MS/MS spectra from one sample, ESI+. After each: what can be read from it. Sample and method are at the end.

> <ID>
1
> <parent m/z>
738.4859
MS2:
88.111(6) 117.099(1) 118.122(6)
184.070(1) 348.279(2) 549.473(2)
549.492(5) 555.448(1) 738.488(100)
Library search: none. No formula scored well. Fragments with one fitting formula: 118.122 C6H16NO+, 88.111 C5H14N+. RT = 308 s

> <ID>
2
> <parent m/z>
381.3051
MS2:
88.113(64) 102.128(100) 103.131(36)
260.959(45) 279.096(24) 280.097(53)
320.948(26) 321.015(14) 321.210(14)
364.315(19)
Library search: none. No formula scored well. Fragments with one fitting formula: 102.128 C6H16N+, 88.113 C5H14N+. RT = 794 s

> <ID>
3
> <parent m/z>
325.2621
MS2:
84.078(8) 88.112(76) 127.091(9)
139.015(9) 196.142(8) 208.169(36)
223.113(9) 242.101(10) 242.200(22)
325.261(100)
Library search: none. No formula scored well. Fragments with one fitting formula: 88.112 C5H14N+. RT = 302 s

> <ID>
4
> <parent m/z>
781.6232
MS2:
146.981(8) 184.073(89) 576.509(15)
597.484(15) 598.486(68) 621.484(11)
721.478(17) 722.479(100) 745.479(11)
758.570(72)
Ion formula C45H86N2O6P+; adduct and structure open. RT = 373 s

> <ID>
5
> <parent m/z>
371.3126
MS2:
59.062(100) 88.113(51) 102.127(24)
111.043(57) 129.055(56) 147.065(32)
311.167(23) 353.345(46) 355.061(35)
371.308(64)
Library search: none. No formula scored well. Fragments with one fitting formula: 88.113 C5H14N+. RT = 304 s

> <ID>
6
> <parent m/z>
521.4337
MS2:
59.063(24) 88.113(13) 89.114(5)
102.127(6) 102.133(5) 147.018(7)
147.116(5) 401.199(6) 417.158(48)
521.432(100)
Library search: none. No formula scored well. Fragments with one fitting formula: 147.116 C11H15+, 102.127 C6H16N+. RT = 300 s

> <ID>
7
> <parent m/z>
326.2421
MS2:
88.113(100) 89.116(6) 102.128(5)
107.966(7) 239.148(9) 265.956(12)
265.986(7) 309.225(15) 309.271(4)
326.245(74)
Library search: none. No formula scored well. Fragments with one fitting formula: 102.128 C6H16N+, 88.113 C5H14N+. RT = 989 s

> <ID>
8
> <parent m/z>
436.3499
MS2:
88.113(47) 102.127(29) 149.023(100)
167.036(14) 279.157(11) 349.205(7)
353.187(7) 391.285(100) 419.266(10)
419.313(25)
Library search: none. No formula scored well. Fragments with one fitting formula: 102.127 C6H16N+, 88.113 C5H14N+. RT = 699 s

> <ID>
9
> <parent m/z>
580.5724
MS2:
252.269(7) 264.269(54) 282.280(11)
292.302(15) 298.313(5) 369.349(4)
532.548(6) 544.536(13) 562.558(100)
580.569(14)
Tentatively the lipid Cer 37:1;O2 (C37H73NO3, [M+H]+). Confidence 0.69. RT = 462 s.
Peak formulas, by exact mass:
  m/z 252.269 C17H34N+
  m/z 264.269 C18H34N+
  m/z 282.280 C18H36NO+
  m/z 292.302 C20H38N+
  m/z 298.313 C19H40NO+
  m/z 532.548 C36H70NO+
  m/z 562.558 C37H72NO2+
  m/z 580.569 C37H74NO3+ (precursor)

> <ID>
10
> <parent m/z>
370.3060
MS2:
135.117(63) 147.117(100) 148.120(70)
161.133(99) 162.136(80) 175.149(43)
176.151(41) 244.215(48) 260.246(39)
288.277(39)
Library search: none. No formula scored well. Fragments with one fitting formula: 161.133 C12H17+, 147.117 C11H15+, 135.117 C10H15+. RT = 634 s

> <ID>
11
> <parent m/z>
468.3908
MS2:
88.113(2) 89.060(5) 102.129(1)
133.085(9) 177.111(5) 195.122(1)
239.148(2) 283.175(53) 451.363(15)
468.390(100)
[M+NH4]+ of C24H50O7; a weak lead is Hexaethylene glycol monododecyl ether, CCCCCCCCCCCCOCCOCCOCCOCCOCCOCCO or something close to it. Class: Organooxygen compounds. Confidence 0.51. RT = 929 s.
Peak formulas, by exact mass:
  m/z 283.175 C12H27O7+
  m/z 451.363 C24H51O7+
  m/z 468.390 C24H54NO7+ (precursor)
Candidates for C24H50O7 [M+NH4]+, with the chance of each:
  27% Hexaethylene glycol monododecyl ether, CCCCCCCCCCCCOCCOCCOCCOCCOCCOCCO
  4% CCCCCCCCCCC(C)OCCOCCOCCOCCOCCOCCO (in silico)
  3% CCCCCCCC(CCCC)OCCOCCOCCOCCOCCOCCO
  66% other

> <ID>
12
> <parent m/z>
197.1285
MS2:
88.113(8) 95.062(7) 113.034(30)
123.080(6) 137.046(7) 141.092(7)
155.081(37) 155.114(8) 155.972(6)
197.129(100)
Best ion formula, uncertain: C10H17N2O2+. This spectrum alone may not be enough to confirm it. Confidence 0.70. RT = 981 s.
Peak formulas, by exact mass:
  m/z 88.113 C5H14N+
  m/z 113.034 C4H5N2O2+
  m/z 123.080 C8H11O+
  m/z 137.046 C7H7NO2+•
  m/z 155.081 C7H11N2O2+
  m/z 197.129 C10H17N2O2+ (precursor)

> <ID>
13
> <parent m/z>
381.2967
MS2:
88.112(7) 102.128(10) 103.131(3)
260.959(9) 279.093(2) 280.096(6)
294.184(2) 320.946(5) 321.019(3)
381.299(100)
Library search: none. No formula scored well. Fragments with one fitting formula: 102.128 C6H16N+, 88.112 C5H14N+. RT = 958 s

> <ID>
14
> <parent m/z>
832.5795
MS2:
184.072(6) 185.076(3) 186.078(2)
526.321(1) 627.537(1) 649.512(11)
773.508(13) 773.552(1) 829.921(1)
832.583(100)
Ion C46H84NNaO8P+, likely [M+Na]+ of C46H84NO8P; structure open. Class: Glycerophospholipids. Confidence 0.78. RT = 510 s.
Peak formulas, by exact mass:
  m/z 627.537 C41H71O4+
  m/z 773.508 C43H75NaO8P+
  m/z 773.552 C46H78O7P+
  m/z 832.583 C46H84NNaO8P+ (precursor)

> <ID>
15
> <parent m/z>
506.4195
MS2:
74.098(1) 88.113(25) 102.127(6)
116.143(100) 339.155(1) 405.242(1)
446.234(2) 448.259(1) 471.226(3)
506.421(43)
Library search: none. Tentative formulas, best first: C31H56NO4+, score 0.57. Under C31H56NO4+: assigned ions: 116.143 C7H18N+, 102.127 C6H16N+, 88.113 C5H14N+. RT = 715 s

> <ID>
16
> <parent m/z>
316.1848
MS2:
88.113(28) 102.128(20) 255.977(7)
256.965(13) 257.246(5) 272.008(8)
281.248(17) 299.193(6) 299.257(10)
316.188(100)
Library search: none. No formula scored well. Fragments with one fitting formula: 102.128 C6H16N+, 88.113 C5H14N+. RT = 874 s

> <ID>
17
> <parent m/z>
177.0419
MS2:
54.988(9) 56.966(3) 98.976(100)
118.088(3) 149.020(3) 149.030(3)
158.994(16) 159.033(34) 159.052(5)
Likely metal adduct ion. Confidence 0.84. RT = 1081 s

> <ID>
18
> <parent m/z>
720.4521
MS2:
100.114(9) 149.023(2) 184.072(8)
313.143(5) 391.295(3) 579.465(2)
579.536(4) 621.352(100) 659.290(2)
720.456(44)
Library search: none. Tentative formulas, best first: C40H66NO8S+, score 0.13. RT = 323 s

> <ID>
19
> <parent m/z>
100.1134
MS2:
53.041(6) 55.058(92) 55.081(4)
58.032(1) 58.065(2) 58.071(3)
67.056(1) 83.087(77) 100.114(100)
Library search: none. No formula scored well. Losses from the precursor: NH3 to 83.087. Fragments with one fitting formula: 83.087 C6H11+. RT = 421 s

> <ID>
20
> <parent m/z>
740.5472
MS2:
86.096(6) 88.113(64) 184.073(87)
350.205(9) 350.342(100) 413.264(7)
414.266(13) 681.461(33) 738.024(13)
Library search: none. Tentative formulas, best first: C45H74NO7+, score 0.43. Fragments with one fitting formula: 88.113 C5H14N+, 86.096 C5H12N+. RT = 308 s

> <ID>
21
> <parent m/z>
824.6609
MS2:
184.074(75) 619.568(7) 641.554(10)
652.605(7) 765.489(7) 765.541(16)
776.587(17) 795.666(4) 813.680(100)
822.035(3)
Best ion formula, uncertain: C48H91NO7P+. RT = 461 s

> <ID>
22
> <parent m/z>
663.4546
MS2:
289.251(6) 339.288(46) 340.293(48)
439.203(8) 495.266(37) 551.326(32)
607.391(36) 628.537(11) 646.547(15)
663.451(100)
Ion C42H64O4P+, likely [M+H]+ of C42H63O4P; structure open. RT = 476 s

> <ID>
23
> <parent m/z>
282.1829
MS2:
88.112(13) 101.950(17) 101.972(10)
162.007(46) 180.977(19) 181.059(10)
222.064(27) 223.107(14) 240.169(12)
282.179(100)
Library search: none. No formula scored well. Fragments with one fitting formula: 88.112 C5H14N+. RT = 1190 s

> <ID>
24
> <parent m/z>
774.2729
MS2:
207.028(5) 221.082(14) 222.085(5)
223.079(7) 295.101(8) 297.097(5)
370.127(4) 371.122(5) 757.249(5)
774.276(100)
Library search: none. No formula scored well. Losses from the precursor: NH3 to 757.249. RT = 545 s

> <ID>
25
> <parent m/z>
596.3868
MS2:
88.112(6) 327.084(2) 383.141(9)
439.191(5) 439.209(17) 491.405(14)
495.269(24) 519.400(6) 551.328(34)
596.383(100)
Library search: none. No formula scored well. Losses from the precursor: C2H7N to 551.328. Fragments with one fitting formula: 88.112 C5H14N+. RT = 340 s

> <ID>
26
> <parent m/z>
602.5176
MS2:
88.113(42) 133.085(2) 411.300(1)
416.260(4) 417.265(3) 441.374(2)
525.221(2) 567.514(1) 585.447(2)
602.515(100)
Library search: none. Tentative formulas, best first: C38H68NO4+, score 0.29. Fragments with one fitting formula: 88.113 C5H14N+. RT = 677 s

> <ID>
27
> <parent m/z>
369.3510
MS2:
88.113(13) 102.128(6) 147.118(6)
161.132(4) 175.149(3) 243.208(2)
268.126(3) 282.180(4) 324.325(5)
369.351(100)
Best ion formula, uncertain: C27H45+. A better scan would help confirm this. RT = 979 s

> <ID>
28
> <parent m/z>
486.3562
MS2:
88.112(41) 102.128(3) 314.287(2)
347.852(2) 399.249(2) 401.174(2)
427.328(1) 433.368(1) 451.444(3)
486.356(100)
Best ion formula, uncertain: C28H49NNaO4+. Class: Steroids and steroid derivatives. Another ion of the same compound would help confirm this. Confidence 0.73. RT = 539 s.
Peak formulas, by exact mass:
  m/z 88.112 C5H14N+
  m/z 102.128 C6H16N+
  m/z 399.249 C23H36NaO4+
  m/z 486.356 C28H49NNaO4+ (precursor)

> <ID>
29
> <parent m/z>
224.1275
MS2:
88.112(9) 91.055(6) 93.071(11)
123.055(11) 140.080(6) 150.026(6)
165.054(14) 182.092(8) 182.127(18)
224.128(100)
Best ion formula, uncertain: C12H18NO3+. RT = 1071 s

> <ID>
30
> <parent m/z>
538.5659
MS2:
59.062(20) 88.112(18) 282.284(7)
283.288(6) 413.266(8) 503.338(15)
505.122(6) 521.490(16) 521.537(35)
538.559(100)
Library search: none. No formula scored well. Losses from the precursor: NH3 to 521.537. Fragments with one fitting formula: 88.112 C5H14N+. RT = 473 s

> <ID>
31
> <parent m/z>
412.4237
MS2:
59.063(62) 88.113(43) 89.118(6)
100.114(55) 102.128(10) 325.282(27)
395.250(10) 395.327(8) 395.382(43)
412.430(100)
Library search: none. No formula scored well. Fragments with one fitting formula: 102.128 C6H16N+, 88.113 C5H14N+. RT = 302 s

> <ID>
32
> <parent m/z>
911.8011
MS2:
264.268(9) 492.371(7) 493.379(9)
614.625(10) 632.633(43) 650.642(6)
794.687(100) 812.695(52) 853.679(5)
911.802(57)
Tentatively the lipid HexCer 48:2;O2 (C54H103NO8, [M+NH4]+). Confidence 0.57. RT = 500 s.
Peak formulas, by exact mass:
  m/z 264.268 C18H34N+
  m/z 492.371 C29H50NO5+
  m/z 493.379 C32H49N2O2+
  m/z 614.625 C42H80NO+
  m/z 632.633 C42H82NO2+
  m/z 650.642 C42H84NO3+
  m/z 794.687 C48H92NO7+
  m/z 812.695 C48H94NO8+
  m/z 911.802 C54H107N2O8+ (precursor)

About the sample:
Source: Rattus norvegicus
Material: plasma
Strain: high responder to training (HRT)
Time: 106 week of age
Method: RP LC-QTOF
Treatment: untrained control
Sex: Female
Study: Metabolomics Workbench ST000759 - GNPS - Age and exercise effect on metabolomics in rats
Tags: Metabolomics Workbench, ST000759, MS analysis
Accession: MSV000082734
